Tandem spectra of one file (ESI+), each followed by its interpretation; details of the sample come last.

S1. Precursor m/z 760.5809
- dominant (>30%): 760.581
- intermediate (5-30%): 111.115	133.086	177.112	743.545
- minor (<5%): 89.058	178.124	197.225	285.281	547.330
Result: Ion formula probably C38H82NO13+. This scan alone may not settle the call. Estimated probability 0.81. Retention time: 7.1 min.
Annotated peaks: 133.086 C6H13O3+ | 177.112 C8H17O4+ | 178.124 C11H16NO+ | 197.225 C14H29+ | 285.281 C18H37O2+ | 547.330 C24H51O13+ | 743.545 C38H79O13+ (loss of NH3) | 760.581 C38H82NO13+ (precursor)

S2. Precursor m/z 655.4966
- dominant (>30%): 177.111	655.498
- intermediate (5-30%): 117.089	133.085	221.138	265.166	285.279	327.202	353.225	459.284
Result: C34H71O11+; most likely C34H70O11 as [M+H]+. No structure assigned. Retention time: 7.2 min.

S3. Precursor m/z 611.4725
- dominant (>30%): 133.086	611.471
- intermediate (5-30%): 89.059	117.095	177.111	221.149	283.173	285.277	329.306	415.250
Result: C32H67O10+; most likely C32H66O10 as [M+H]+. No structure assigned. Estimated probability 0.80. Retention time: 7.2 min.
Annotated peaks: 89.059 C4H9O2+ | 133.086 C6H13O3+ | 177.111 C8H17O4+ | 283.173 C12H27O7+ | 285.277 C18H37O2+ | 329.306 C20H41O3+ | 415.250 C18H39O10+ | 611.471 C32H67O10+ (precursor)
Candidates for C32H66O10 [M+H]+, with the chance of each: 0.37 CCCCCCCCCCCCCCOCCOCCOCCOCCOCCOCCOCCOCCOCCO | 0.08 CCCCCCCCCCCCOCCCCOCCOCCOCCOCCOCCOCCOCCOCCO | 0.07 CC(C)(C)OCCCCCCCCCCCCOCCOCCOCCOCCOCCOCCOCCOCCO | 0.05 CCCCCCCCCCCCOC(C)C(C)OCCOCCOCCOCCOCCOCCOCCOCCO | 0.04 CCCCCCCCCCCCOCC(CC)OCCOCCOCCOCCOCCOCCOCCOCCO | 0.39 none of these

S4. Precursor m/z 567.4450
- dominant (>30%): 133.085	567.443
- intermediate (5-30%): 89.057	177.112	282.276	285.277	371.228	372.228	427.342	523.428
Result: Ion formula probably C30H63O9+. This scan alone may not settle the call. Retention time: 7.2 min.

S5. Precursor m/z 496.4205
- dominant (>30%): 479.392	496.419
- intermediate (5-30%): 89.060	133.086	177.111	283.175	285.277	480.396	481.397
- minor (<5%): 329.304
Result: Tentatively 3,6,9,12,15,18-Hexaoxadotriacontan-1-ol, CCCCCCCCCCCCCCOCCOCCOCCOCCOCCOCCO or a related isomer (C26H54O7, [M+NH4]+). Class: Organooxygen compounds. Estimated probability 0.67. Retention time: 7.2 min.
Annotated peaks: 283.175 C12H27O7+ | 479.392 C26H55O7+ (loss of NH3) | 496.419 C26H58NO7+ (precursor)
Candidates for C26H54O7 [M+NH4]+, with the chance of each: 0.67 3,6,9,12,15,18-Hexaoxadotriacontan-1-ol, CCCCCCCCCCCCCCOCCOCCOCCOCCOCCOCCO | 0.33 none of these

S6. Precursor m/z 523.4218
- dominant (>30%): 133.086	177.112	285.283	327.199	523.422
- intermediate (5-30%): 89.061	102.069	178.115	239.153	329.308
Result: C28H59O8+; most likely C28H58O8 as [M+H]+. No structure assigned. This scan alone may not settle the call. Estimated probability 0.71. Retention time: 7.2 min.
Annotated peaks: 327.199 C14H31O8+ | 523.422 C28H59O8+ (precursor)
Candidates for C28H58O8 [M+H]+, with the chance of each: 0.28 CCCCCCCCCCCCCCOCCOCCOCCOCCOCCOCCOCCO | 0.06 CCCCCCCOCCOCCOCCOCCOCCOCCOCCOC(CCC)CCC | 0.03 CCCCCCCCCCOCCOCCOCCOCCOCCOCCOCCOCCCC | 0.03 CCCCCCCCOCCOCCOCCOCCOCCOCCOCCOCCCCCC | 0.60 none of these

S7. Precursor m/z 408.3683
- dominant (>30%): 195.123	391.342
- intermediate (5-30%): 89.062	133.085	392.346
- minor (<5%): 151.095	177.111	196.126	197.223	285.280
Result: Tentatively 2-[2-[2-(2-tetradecoxyethoxy)ethoxy]ethoxy]ethanol, CCCCCCCCCCCCCCOCCOCCOCCOCCO or a related isomer (C22H46O5, [M+NH4]+). Class: Organooxygen compounds. Estimated probability 0.61. Retention time: 7.3 min.
Annotated peaks: 151.095 C6H15O4+ | 195.123 C8H19O5+ | 391.342 C22H47O5+ (loss of NH3)
Candidates for C22H46O5 [M+NH4]+, with the chance of each: 0.61 2-[2-[2-(2-tetradecoxyethoxy)ethoxy]ethoxy]ethanol, CCCCCCCCCCCCCCOCCOCCOCCOCCO | 0.39 none of these

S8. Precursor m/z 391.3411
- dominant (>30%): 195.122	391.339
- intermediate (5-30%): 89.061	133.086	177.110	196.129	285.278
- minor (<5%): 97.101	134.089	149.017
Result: C22H47O5+; most likely C22H46O5 as [M+H]+. No structure assigned. Class: Organooxygen compounds. This scan alone may not settle the call. Estimated probability 0.89. Retention time: 7.3 min.
Annotated peaks: 97.101 C7H13+ | 195.122 C8H19O5+ | 285.278 C18H37O2+ | 391.339 C22H47O5+ (precursor)
Candidates for C22H46O5 [M+H]+, with the chance of each: 0.47 2-[2-[2-(2-tetradecoxyethoxy)ethoxy]ethoxy]ethanol, CCCCCCCCCCCCCCOCCOCCOCCOCCO | 0.53 none of these

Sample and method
Organism: Homo sapiens
MS platform: maXis
Preparation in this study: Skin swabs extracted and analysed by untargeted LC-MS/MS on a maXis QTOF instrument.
Material: skin swab
Clinical group: healthy
Title: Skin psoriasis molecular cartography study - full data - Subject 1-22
